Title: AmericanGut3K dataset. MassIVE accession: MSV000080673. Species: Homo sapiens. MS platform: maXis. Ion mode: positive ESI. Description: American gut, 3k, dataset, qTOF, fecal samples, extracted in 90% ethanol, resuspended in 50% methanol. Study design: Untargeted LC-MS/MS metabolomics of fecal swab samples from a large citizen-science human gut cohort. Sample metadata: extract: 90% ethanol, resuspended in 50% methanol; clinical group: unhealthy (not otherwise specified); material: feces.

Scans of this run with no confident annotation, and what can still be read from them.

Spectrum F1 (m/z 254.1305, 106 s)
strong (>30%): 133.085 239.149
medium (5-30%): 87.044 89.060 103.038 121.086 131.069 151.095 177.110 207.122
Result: Unknown.

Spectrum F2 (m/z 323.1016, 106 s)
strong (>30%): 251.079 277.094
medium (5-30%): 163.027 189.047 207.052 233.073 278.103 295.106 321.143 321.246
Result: Tentative composition C18H15N2O4+. A better scan would help confirm this.

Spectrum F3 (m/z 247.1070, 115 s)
strong (>30%): 156.081 [C11H10N+] 247.107 [precursor]
medium (5-30%): 146.057 157.076 [C10H9N2+] 212.069 [C13H10NO2+] 216.929 220.093 228.024 229.098 230.086
Result: C13H15N2O3+; most likely C13H14N2O3 as [M+H]+. No structure assigned. Estimated probability 0.74.

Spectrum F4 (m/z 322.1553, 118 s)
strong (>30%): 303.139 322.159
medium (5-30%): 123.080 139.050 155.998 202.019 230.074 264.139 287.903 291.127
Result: Tentative composition C19H20N3O2+. A better scan would help confirm this.

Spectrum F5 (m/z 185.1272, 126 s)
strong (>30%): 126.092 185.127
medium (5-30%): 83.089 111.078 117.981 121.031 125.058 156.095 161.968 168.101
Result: Tentative composition C9H17N2O2+. A better scan would help confirm this.

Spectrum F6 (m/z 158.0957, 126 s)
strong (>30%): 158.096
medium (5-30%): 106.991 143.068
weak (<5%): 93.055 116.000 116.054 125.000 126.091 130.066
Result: Composition C11H12N+; not identified further. A better scan would help confirm this.

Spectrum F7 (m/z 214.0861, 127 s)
strong (>30%): 154.066 [C11H8N+] 168.080 [C12H10N+] 214.087 [precursor]
medium (5-30%): 87.015 162.006 166.067 167.077 167.115 169.094 172.074 [C11H10NO+]
Result: C13H12NO2+; most likely C13H11NO2 as [M+H]+. No structure assigned. Estimated probability 0.90.

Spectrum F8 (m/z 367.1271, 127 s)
strong (>30%): 251.078 [C12H13NO5+•] 321.124 [C19H17N2O3+]
medium (5-30%): 145.015 163.030 207.056 [C13H7N2O+] 225.060 233.067 [C12H11NO4+•] 277.094 [C14H15NO5+•] 295.108 [C17H15N2O3+] 322.121
Result: C20H19N2O5+; most likely C20H18N2O5 as [M+H]+. No structure assigned. A better scan would help confirm this. Estimated probability 0.73.
